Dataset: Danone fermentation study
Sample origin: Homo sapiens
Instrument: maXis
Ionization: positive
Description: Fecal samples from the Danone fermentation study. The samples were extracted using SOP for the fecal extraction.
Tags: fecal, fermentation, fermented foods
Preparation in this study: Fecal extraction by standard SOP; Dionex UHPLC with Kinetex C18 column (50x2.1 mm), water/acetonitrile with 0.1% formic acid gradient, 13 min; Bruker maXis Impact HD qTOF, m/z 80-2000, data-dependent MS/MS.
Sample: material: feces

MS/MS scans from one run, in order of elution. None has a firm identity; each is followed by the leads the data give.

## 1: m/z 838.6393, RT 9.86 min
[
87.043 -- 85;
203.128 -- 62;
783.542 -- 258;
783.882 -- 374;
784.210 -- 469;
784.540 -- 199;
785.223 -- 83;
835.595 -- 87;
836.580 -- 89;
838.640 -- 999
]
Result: Tentative composition C46H89NNaO10+. This ion alone may not settle the call. Some main peaks are unassigned, so the spectrum may be mixed.

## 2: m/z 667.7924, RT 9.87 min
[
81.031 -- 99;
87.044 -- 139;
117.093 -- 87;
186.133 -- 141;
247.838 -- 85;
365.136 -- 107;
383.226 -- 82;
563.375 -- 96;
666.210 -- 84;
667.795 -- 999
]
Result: Reads as inorganic or metal-containing ion. This scan alone may not settle the call.

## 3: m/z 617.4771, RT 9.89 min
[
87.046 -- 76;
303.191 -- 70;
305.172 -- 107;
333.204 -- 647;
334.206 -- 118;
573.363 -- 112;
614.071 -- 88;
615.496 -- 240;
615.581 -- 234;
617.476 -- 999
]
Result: Tentative composition C38H65O6+.

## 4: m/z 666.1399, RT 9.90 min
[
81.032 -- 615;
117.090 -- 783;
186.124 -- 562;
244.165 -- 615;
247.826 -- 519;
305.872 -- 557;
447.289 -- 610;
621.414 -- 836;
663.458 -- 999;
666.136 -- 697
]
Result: Reads as inorganic or metal-containing ion. This scan alone may not settle the call.

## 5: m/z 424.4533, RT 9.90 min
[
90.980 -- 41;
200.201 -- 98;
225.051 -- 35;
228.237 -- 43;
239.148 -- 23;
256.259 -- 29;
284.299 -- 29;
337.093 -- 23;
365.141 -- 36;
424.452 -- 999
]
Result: Tentative composition C28H58NO+. This scan alone may not settle the call.

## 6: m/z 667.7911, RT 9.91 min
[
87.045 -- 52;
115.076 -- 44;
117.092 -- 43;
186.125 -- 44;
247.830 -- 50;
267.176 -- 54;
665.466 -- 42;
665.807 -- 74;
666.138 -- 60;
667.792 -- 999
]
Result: Reads as inorganic or metal-containing ion. This scan alone may not settle the call.

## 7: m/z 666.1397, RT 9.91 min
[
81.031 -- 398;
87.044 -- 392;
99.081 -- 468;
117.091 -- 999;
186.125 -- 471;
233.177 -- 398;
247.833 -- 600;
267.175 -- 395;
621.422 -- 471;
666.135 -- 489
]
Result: Reads as inorganic or metal-containing ion. This scan alone may not settle the call.

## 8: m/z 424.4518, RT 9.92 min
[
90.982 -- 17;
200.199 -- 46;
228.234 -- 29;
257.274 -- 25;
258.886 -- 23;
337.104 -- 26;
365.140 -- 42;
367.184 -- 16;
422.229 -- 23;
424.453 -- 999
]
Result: Tentative composition C28H58NO+. This scan alone may not settle the call.

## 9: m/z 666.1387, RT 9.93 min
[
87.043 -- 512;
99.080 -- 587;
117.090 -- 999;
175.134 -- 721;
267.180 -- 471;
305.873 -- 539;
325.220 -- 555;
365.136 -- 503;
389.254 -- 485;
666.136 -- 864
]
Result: Reads as inorganic or metal-containing ion. This scan alone may not settle the call.

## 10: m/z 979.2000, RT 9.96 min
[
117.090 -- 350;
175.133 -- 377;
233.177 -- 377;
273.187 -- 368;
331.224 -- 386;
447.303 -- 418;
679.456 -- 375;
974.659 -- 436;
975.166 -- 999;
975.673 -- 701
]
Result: Formula: undetermined. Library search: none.

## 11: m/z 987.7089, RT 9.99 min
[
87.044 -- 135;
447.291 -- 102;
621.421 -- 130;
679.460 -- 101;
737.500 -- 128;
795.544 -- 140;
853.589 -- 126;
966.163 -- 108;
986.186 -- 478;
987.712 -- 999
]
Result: Small ions: 87.044 C4H7O2+. Formula: undetermined. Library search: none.

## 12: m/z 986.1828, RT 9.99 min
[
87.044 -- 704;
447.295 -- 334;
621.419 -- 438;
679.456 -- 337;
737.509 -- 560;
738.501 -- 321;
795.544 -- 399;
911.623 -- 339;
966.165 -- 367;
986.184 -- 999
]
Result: Small ions: 87.044 C4H7O2+. Formula: undetermined. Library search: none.

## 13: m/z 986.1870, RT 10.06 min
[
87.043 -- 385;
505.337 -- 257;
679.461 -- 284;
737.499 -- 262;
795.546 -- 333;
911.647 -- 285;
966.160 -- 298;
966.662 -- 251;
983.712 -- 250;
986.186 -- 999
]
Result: Small ions: 87.043 C4H7O2+. Formula: undetermined. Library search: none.

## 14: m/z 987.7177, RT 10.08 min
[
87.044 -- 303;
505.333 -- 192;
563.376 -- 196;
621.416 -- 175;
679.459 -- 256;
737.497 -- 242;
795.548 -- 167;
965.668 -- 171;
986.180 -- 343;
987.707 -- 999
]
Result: Small ions: 87.044 C4H7O2+. Formula: undetermined. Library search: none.

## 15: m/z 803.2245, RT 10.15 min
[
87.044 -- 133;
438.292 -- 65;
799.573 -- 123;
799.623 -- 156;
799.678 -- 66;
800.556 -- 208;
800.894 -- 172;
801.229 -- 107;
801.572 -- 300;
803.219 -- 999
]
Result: Small ions: 87.044 C4H7O2+. Formula: undetermined. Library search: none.

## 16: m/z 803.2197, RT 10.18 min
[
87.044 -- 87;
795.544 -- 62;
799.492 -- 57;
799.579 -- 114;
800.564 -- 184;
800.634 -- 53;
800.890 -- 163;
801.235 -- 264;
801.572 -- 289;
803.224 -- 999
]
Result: Small ions: 87.044 C4H7O2+. Formula: undetermined. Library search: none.

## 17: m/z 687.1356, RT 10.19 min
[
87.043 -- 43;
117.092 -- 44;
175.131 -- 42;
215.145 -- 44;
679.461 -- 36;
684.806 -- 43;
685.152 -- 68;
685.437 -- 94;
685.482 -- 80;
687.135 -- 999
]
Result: Small ions: 117.092 C6H13O2+, 87.043 C4H7O2+. Formula: undetermined. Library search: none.

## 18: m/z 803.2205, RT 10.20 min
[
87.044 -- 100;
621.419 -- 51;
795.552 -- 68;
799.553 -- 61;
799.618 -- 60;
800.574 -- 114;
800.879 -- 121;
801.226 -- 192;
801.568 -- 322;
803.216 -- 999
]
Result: Small ions: 87.044 C4H7O2+. Formula: undetermined. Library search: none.

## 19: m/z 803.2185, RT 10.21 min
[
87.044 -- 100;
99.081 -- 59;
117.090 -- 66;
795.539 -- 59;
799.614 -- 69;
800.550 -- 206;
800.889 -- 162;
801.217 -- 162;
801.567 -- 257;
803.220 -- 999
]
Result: Small ions: 99.081 C6H11O+, 87.044 C4H7O2+. Formula: undetermined. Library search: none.

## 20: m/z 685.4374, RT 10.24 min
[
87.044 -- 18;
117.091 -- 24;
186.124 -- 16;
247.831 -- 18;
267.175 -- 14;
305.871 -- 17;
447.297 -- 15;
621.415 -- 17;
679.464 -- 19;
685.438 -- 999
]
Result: Tentative composition C42H63NaO4P+. This ion alone may not settle the call.

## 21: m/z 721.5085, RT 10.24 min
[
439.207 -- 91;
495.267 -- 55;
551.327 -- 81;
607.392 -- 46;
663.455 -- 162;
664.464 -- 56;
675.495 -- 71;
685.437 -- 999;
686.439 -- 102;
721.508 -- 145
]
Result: Tentative composition C44H70N2O4P+. This ion alone may not settle the call. Some main peaks are unassigned, so the spectrum may be mixed.

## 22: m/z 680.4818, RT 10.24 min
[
365.138 -- 491;
383.141 -- 240 C22H24O4P+;
439.206 -- 447;
447.294 -- 246;
495.268 -- 601 C30H40O4P+;
551.328 -- 480 C34H48O4P+;
607.393 -- 498 C38H56O4P+ loss of C4H11N;
608.397 -- 236;
663.455 -- 999 C42H64O4P+ loss of NH3;
664.458 -- 476
]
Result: Likely Tris(2,4-di-tert-butylphenyl)phosphate, CC(C)(C)c1ccc(OP(=O)(Oc2ccc(C(C)(C)C)cc2C(C)(C)C)Oc2ccc(C(C)(C)C)cc2C(C)(C)C)c(C(C)(C)C)c1 (C42H63O4P, [M+NH4]+). Likely class: Organic phosphoric acids and derivatives. This scan alone may not settle the call.
Chance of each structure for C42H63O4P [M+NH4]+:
  Tris(2,4-di-tert-butylphenyl)phosphate, CC(C)(C)c1ccc(OP(=O)(Oc2ccc(C(C)(C)C)cc2C(C)(C)C)Oc2ccc(C(C)(C)C)cc2C(C)(C)C)c(C(C)(C)C)c1: 72%
  not listed: 28%

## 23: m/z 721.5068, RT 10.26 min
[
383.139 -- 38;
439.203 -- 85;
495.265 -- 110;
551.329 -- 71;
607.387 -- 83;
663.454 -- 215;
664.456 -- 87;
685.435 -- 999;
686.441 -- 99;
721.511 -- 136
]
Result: Tentative composition C44H70N2O4P+. This ion alone may not settle the call. Some main peaks are unassigned, so the spectrum may be mixed.

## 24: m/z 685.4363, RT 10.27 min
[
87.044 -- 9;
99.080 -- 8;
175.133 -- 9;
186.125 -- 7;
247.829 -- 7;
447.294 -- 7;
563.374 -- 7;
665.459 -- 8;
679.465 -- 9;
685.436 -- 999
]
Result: Tentative composition C42H63NaO4P+. This ion alone may not settle the call.

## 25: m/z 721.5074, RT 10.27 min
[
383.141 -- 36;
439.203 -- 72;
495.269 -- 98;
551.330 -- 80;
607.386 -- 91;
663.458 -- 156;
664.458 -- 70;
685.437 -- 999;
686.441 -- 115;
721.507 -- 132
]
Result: Tentative composition C44H70N2O4P+. This ion alone may not settle the call. Some main peaks are unassigned, so the spectrum may be mixed.

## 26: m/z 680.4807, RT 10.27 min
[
365.137 -- 216;
383.141 -- 326 C22H24O4P+;
439.203 -- 470 C26H32O4P+;
495.267 -- 672 C30H40O4P+;
551.328 -- 410 C34H48O4P+;
552.334 -- 198;
607.389 -- 416 C38H56O4P+ loss of C4H11N;
608.393 -- 212;
663.455 -- 999 C42H64O4P+ loss of NH3;
664.458 -- 578 C42H65O4P+•
]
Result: Likely Tris(2,4-di-tert-butylphenyl)phosphate, CC(C)(C)c1ccc(OP(=O)(Oc2ccc(C(C)(C)C)cc2C(C)(C)C)Oc2ccc(C(C)(C)C)cc2C(C)(C)C)c(C(C)(C)C)c1 (C42H63O4P, [M+NH4]+). Likely class: Organic phosphoric acids and derivatives.
Chance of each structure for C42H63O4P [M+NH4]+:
  Tris(2,4-di-tert-butylphenyl)phosphate, CC(C)(C)c1ccc(OP(=O)(Oc2ccc(C(C)(C)C)cc2C(C)(C)C)Oc2ccc(C(C)(C)C)cc2C(C)(C)C)c(C(C)(C)C)c1: 73%
  not listed: 27%

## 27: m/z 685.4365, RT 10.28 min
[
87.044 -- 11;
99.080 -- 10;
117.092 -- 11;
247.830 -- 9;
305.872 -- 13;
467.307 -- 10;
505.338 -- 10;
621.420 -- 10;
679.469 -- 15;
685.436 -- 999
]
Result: Tentative composition C42H63NaO4P+. This ion alone may not settle the call.

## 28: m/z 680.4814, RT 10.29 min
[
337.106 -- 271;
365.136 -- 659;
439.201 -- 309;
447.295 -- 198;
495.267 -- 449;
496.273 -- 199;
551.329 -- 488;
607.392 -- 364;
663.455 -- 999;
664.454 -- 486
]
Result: Likely Tris(2,4-di-tert-butylphenyl)phosphate, CC(C)(C)c1ccc(OP(=O)(Oc2ccc(C(C)(C)C)cc2C(C)(C)C)Oc2ccc(C(C)(C)C)cc2C(C)(C)C)c(C(C)(C)C)c1 (C42H63O4P, [M+NH4]+).

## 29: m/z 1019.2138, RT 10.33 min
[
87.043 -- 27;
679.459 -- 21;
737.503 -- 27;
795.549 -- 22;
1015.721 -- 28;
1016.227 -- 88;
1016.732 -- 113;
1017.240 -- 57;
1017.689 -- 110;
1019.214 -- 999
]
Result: Small ions: 87.043 C4H7O2+. Formula: undetermined. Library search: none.

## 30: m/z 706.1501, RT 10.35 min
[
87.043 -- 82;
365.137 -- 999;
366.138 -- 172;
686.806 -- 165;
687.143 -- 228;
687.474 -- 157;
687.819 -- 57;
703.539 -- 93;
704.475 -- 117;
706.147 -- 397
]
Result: Small ions: 87.043 C4H7O2+. Candidate ion formulas, none certain: C30H35Cl2FNO13+, score 0.98. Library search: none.

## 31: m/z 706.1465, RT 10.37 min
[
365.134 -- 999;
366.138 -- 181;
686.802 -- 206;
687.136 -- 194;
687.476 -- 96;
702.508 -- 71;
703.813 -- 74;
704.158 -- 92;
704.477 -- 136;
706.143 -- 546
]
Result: Formula: undetermined. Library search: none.

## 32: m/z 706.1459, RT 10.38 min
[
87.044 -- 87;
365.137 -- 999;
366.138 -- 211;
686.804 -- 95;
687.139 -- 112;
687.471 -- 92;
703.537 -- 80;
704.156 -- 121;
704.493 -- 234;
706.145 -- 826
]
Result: Small ions: 87.044 C4H7O2+. Candidate ion formulas, none certain: C25H32ClF3N3O15+, score 0.10. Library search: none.

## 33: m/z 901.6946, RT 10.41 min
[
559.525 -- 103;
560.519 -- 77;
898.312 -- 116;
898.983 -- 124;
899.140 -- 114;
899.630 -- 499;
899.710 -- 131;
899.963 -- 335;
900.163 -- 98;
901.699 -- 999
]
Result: Formula: undetermined. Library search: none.

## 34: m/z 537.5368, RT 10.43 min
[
254.251 -- 11;
281.297 -- 155;
282.280 -- 999 C18H36NO+;
283.283 -- 170;
284.289 -- 34;
299.305 -- 143 C18H39N2O+;
300.310 -- 26;
310.309 -- 20;
537.535 -- 467 precursor
]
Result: [M+H]+ of C34H68N2O2; a weak lead is N-[2-(hexadecanoylamino)ethyl]hexadecanamide, CCCCCCCCCCCCCCCC(=O)NCCNC(=O)CCCCCCCCCCCCCCC or something close to it. Likely class: Fatty Acyls.
Chance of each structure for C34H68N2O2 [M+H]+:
  N-[2-(hexadecanoylamino)ethyl]hexadecanamide, CCCCCCCCCCCCCCCC(=O)NCCNC(=O)CCCCCCCCCCCCCCC: 68%
  not listed: 32%
